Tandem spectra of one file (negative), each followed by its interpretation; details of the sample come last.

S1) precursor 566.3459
506.3246:1000 [C25H49NO7P- (loss of C2H4O2)] / 281.2484:955 [C18H33O2-] / 566.3455:581 [C27H53NO9P- (precursor)]
-> Likely formula C26H52NO7P ([M+HCOO]-, ion C27H53NO9P-). Class: Glycerophospholipids. Estimated probability 0.98.

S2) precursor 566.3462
281.2486:1000 [C18H33O2-] / 506.3249:980 [C25H49NO7P- (loss of C2H4O2)] / 566.3460:545 [C27H53NO9P- (precursor)]
-> Likely formula C26H52NO7P ([M+HCOO]-, ion C27H53NO9P-). Class: Glycerophospholipids. Estimated probability 0.98.

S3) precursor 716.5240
281.2486:1000 [C18H33O2-] / 716.5239:938 [C39H75NO8P- (precursor)] / 255.2330:362 [C16H31O2-]
-> Likely formula C39H76NO8P ([M-H]-, ion C39H75NO8P-). Class: Glycerophospholipids. Estimated probability 0.99.

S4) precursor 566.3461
281.2486:1000 [C18H33O2-] / 506.3249:831 [C25H49NO7P- (loss of C2H4O2)] / 566.3463:382 [C27H53NO9P- (precursor)]
-> Likely formula C26H52NO7P ([M+HCOO]-, ion C27H53NO9P-). Class: Glycerophospholipids. Estimated probability 0.99.

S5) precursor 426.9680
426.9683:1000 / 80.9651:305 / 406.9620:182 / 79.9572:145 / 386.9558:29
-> Likely inorganic or metal-containing ion. Estimated probability 0.80.

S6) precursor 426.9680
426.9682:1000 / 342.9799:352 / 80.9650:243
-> Likely inorganic or metal-containing ion. This scan alone may not settle the call. Estimated probability 0.78.

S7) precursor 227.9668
78.9189:1000 [Br-] / 227.9671:377 [C8H7BrNO2- (precursor)] / 183.9770:57 [C7H7BrN- (loss of CO2)]
-> Likely formula C8H8BrNO2 ([M-H]-, ion C8H7BrNO2-). Estimated probability 0.99.

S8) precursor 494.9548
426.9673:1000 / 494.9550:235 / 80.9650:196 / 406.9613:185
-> Likely inorganic or metal-containing ion. Estimated probability 0.80.

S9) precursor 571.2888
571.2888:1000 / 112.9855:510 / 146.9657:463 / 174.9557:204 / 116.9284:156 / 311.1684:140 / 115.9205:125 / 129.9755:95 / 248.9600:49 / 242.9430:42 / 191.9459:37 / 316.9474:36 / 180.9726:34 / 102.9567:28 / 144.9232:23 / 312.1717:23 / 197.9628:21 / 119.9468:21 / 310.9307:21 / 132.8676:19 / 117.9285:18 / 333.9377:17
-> Composition C25H48O12P-; not identified further. This scan alone may not settle the call. Much of the strong signal is not assigned to this ion.

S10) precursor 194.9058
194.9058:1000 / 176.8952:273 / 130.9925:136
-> Likely inorganic or metal-containing ion. This scan alone may not settle the call. Estimated probability 0.78.

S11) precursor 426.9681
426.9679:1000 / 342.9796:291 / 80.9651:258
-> Likely inorganic or metal-containing ion. This scan alone may not settle the call. Estimated probability 0.78.

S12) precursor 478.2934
281.2485:1000 [C18H33O2-] / 478.2937:985 [C23H45NO7P- (precursor)] / 196.0379:74 [C5H11NO5P-]
-> Tentatively the lipid LPE 18:1 (C23H46NO7P, [M-H]-). Estimated probability 0.56.

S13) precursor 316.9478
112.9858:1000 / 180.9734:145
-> Reads as salt cluster ion (C5HO6F6Na2-). Estimated probability 0.95.

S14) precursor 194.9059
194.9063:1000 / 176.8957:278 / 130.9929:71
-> Likely inorganic or metal-containing ion. This scan alone may not settle the call. Estimated probability 0.78.

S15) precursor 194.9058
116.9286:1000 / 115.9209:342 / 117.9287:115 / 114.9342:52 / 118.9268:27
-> Likely inorganic or metal-containing ion. Estimated probability 0.80.

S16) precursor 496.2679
152.9958:1000 [C3H6O5P-] / 496.2677:969 [C22H43NO9P- (precursor)] / 409.2355:730 [C19H38O7P- (loss of C3H5NO2)] / 78.9589:250 [O3P-]
-> Likely the lipid LPS 16:0 (C22H44NO9P, [M-H]-). Estimated probability 0.87.

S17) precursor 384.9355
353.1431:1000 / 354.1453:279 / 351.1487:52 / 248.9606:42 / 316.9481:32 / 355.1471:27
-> Reads as salt cluster ion (C6O6F9Na2-). This scan alone may not settle the call. Estimated probability 0.94.

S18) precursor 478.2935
478.2936:1000 [C23H45NO7P- (precursor)] / 281.2485:963 [C18H33O2-] / 196.0379:72 [C5H11NO5P-] / 78.9588:42 [O3P-]
-> Tentatively the lipid LPE 18:1 (C23H46NO7P, [M-H]-). Estimated probability 0.56.

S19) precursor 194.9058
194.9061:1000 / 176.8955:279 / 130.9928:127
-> Likely inorganic or metal-containing ion. This scan alone may not settle the call. Estimated probability 0.78.

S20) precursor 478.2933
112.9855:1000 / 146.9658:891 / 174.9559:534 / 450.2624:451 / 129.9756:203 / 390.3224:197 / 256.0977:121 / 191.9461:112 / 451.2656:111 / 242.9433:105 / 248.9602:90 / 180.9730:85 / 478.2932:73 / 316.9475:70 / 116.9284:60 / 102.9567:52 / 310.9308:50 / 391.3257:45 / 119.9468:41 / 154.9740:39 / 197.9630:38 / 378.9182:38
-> Composition C23H45NO7P-; not identified further. This scan alone may not settle the call. Much of the strong signal is not assigned to this ion.

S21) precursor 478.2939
281.2488:1000 [C18H33O2-] / 478.2941:735 [C23H45NO7P- (precursor)] / 214.0488:25
-> Tentatively the lipid LPE 18:1 (C23H46NO7P, [M-H]-). Estimated probability 0.56.

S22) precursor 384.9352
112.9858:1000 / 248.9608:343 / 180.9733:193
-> Reads as salt cluster ion (C6O6F9Na2-). Estimated probability 0.96.
